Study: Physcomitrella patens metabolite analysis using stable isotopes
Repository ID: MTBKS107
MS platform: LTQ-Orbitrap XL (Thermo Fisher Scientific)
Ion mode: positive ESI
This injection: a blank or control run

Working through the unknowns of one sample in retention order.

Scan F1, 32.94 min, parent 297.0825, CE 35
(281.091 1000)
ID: Likely siloxane background ion. This scan alone may not settle the call. Confidence 0.93.

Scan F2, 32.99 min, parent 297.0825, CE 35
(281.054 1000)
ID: Likely siloxane background ion. This scan alone may not settle the call. Confidence 0.93.

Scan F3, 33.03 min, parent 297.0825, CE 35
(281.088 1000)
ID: Likely siloxane background ion. This scan alone may not settle the call. Confidence 0.93.

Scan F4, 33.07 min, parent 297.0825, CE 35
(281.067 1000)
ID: Likely siloxane background ion. This scan alone may not settle the call. Confidence 0.93.

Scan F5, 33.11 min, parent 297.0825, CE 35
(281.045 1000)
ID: Likely siloxane background ion. This scan alone may not settle the call. Confidence 0.93.

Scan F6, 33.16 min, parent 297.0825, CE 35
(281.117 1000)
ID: Likely siloxane background ion. This scan alone may not settle the call. Confidence 0.93.

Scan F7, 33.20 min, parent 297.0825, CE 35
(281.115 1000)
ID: Likely siloxane background ion. This scan alone may not settle the call. Confidence 0.93.

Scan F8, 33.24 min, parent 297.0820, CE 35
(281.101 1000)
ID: Likely siloxane background ion. This scan alone may not settle the call. Confidence 0.93.

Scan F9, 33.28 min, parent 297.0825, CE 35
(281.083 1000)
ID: Likely siloxane background ion. This scan alone may not settle the call. Confidence 0.93.

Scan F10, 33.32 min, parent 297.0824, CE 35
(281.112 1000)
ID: Likely siloxane background ion. This scan alone may not settle the call. Confidence 0.93.

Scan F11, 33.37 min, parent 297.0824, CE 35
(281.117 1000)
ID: Likely siloxane background ion. This scan alone may not settle the call. Confidence 0.93.

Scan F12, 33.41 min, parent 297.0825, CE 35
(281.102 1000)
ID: Likely siloxane background ion. This scan alone may not settle the call. Confidence 0.93.

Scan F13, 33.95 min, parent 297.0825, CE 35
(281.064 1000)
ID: Likely siloxane background ion. This scan alone may not settle the call. Confidence 0.93.

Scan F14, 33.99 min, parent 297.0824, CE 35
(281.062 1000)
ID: Likely siloxane background ion. This scan alone may not settle the call. Confidence 0.93.

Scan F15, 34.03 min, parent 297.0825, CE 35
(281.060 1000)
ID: Likely siloxane background ion. This scan alone may not settle the call. Confidence 0.93.

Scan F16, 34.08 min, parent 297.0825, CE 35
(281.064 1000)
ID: Likely siloxane background ion. This scan alone may not settle the call. Confidence 0.93.

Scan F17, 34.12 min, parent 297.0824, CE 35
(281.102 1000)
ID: Likely siloxane background ion. This scan alone may not settle the call. Confidence 0.93.

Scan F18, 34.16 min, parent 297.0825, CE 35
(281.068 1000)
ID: Likely siloxane background ion. This scan alone may not settle the call. Confidence 0.93.

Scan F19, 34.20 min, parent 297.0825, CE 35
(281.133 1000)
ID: Likely siloxane background ion. This scan alone may not settle the call. Confidence 0.93.

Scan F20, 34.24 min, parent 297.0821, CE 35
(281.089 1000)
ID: Likely siloxane background ion. This scan alone may not settle the call. Confidence 0.93.

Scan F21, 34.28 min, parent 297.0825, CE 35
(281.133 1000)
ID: Likely siloxane background ion. This scan alone may not settle the call. Confidence 0.93.

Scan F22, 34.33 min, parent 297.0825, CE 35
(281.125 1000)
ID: Likely siloxane background ion. This scan alone may not settle the call. Confidence 0.93.

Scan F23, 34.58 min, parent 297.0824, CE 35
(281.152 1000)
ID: Likely siloxane background ion. This scan alone may not settle the call. Confidence 0.93.

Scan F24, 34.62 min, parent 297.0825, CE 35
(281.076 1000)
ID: Likely siloxane background ion. This scan alone may not settle the call. Confidence 0.93.

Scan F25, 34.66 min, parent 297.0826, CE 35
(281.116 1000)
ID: Likely siloxane background ion. This scan alone may not settle the call. Confidence 0.93.
